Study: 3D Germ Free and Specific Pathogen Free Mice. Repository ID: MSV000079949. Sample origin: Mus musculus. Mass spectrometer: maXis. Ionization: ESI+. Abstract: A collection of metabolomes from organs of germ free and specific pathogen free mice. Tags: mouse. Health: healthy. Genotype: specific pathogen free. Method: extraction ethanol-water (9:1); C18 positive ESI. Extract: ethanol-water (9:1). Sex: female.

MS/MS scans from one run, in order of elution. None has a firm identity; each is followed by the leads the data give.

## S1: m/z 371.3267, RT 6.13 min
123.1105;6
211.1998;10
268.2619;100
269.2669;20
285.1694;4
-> Composition C21H43N2O3+; not identified further. A better scan would help confirm this. (p = 0.97).
Assigned peaks: 268.2619 C17H34NO+ loss of C4H9NO2

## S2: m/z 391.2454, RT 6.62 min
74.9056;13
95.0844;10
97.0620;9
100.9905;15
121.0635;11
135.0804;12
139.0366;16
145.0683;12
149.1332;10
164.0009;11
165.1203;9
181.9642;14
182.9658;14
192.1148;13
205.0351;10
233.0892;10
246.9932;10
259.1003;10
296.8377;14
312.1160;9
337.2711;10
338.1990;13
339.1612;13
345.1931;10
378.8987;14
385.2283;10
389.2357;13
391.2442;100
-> Ion formula probably C21H36NaO5+. A better scan would help confirm this. Some main peaks are unassigned, so the spectrum may be mixed.

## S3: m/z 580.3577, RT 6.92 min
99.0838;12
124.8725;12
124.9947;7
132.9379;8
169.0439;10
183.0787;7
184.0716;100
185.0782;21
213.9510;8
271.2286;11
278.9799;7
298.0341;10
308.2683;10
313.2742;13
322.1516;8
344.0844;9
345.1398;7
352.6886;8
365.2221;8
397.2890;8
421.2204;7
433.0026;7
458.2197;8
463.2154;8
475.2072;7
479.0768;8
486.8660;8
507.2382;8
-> Ion formula probably C28H55NO9P+. A better scan would help confirm this.

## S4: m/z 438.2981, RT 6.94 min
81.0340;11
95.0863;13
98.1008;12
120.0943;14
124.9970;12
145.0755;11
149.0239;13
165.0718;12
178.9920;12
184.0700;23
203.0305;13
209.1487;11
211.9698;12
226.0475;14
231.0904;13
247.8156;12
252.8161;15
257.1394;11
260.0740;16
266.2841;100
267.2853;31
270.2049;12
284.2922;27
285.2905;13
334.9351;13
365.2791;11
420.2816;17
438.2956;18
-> Ion formula probably C21H45NO6P+.

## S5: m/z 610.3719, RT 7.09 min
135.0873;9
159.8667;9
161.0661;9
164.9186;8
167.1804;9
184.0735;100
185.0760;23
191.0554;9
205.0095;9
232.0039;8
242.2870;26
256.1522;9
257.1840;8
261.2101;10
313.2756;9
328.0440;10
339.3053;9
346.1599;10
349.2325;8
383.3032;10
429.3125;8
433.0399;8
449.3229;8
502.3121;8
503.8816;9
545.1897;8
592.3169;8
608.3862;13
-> Ion formula probably C29H57NO10P+. Class: Glycerophospholipids. (p = 0.57).
Assigned peaks: 167.1804 C12H23+; 191.0554 C7H11O6+; 205.0095 C3H10O8P+; 261.2101 C17H27NO+•; 429.3125 C24H46O4P+ loss of C5H11NO6; 502.3121 C22H49NO9P+ loss of C7H8O

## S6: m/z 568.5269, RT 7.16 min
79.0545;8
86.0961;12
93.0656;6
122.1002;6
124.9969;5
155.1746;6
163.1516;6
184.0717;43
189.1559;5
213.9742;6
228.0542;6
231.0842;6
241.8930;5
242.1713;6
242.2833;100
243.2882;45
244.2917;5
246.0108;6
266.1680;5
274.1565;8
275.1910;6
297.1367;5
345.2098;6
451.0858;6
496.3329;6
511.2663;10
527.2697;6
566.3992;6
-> By mass alone: 86.0961 C5H12N+, 79.0545 C6H7+.

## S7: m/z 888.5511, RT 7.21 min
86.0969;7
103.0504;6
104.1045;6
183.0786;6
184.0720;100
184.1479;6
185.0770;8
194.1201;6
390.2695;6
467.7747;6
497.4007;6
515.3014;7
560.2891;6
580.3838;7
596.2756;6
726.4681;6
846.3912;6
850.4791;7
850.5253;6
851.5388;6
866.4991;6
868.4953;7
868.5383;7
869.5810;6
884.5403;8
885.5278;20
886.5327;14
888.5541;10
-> By mass alone: 86.0969 C5H12N+.

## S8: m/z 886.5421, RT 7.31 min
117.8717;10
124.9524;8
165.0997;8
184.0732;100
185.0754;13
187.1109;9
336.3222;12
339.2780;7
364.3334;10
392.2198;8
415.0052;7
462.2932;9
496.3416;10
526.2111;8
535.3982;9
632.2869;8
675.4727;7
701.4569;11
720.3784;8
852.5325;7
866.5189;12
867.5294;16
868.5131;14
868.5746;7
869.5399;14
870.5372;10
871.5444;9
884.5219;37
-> Ion formula probably C46H81NO13P+. (p = 0.59).
Assigned peaks: 187.1109 C13H15O+; 415.0052 C15H12O12P+; 535.3982 C32H55O6+; 632.2869 C29H47NO12P+; 675.4727 C40H68O6P+; 701.4569 C34H70O12P+ loss of C12H11NO; 867.5294 C46H78NO12P+•; 868.5131 C46H77O13P+•; 869.5399 C46H80NO12P+•
Ranked candidates for C46H80NO13P [M+H]+: CCCCCC(O)C=CC1C(O)CC(O)C1CC(=O)CCCCC(=O)OCC(COP(=O)([O-])OCC[N+](C)(C)C)OC(=O)CCCCCCCCc1oc(CCC)c(C)c1C 4%; CCCCCC(O)C=CC1OC(O)CC(O)C1CC=CCCCC(=O)OC(COC(=O)CCCCCCCCc1oc(CCC)c(C)c1C)COP(=O)([O-])OCC[N+](C)(C)C 4%; CCCCCC(O)C=CC1C(O)CC(O)C1CC(=O)CCCCC(=O)OC(COC(=O)CCCCCCCCc1oc(CCC)c(C)c1C)COP(=O)([O-])OCC[N+](C)(C)C 3%; other 89%
